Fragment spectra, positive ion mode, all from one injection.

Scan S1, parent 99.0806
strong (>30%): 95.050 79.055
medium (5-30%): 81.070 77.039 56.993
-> Likely formula C6H10O ([M+H]+, ion C6H11O+). RT = 10.1 min

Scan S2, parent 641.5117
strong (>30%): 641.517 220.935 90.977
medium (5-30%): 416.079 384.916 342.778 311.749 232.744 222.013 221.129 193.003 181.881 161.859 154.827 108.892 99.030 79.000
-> Likely inorganic or metal-containing ion. Estimated probability 0.65. RT = 10.9 min

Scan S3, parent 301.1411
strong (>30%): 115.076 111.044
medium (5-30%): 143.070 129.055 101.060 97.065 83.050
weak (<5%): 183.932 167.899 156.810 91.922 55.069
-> Ion formula probably C16H22NaO4+. This scan alone may not settle the call. Estimated probability 0.81. RT = 11.2 min.
Assigned peaks: 83.050: C5H7O+ | 97.065: C6H9O+ | 101.060: C5H9O2+ | 111.044: C6H7O2+ | 115.076: C6H11O2+ | 129.055: C6H9O3+ | 143.070: C7H11O3+

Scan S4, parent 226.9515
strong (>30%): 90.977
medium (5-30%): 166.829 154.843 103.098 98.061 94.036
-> Likely inorganic or metal-containing ion. Estimated probability 0.65. RT = 11.7 min

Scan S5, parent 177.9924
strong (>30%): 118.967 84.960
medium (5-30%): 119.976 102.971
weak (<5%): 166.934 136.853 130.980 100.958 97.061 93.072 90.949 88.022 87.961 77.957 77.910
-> Likely inorganic or metal-containing ion. Estimated probability 0.80. RT = 11.9 min

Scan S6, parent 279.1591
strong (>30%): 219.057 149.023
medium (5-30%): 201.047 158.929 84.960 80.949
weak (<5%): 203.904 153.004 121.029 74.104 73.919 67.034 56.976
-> Likely formula C16H22O4 ([M+H]+, ion C16H23O4+). Estimated probability 0.99. RT = 12.0 min.
Assigned peaks: 149.023: C8H5O3+
Chance of each structure for C16H22O4 [M+H]+: Dibutyl phthalate, CCCCOC(=O)c1ccccc1C(=O)OCCCC (0.30) | Diisobutyl phthalate, CC(C)COC(=O)c1ccccc1C(=O)OCC(C)C (0.08) | not listed (0.62)

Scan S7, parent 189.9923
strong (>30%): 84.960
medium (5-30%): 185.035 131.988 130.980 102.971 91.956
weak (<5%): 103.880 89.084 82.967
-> Likely inorganic or metal-containing ion. Estimated probability 0.80. RT = 12.1 min

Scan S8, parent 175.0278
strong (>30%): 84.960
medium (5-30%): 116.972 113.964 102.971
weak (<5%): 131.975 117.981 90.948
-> Likely inorganic or metal-containing ion. Estimated probability 0.80. RT = 12.2 min

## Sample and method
Acquired on: Thermo Fusion
Run type: blank
Project: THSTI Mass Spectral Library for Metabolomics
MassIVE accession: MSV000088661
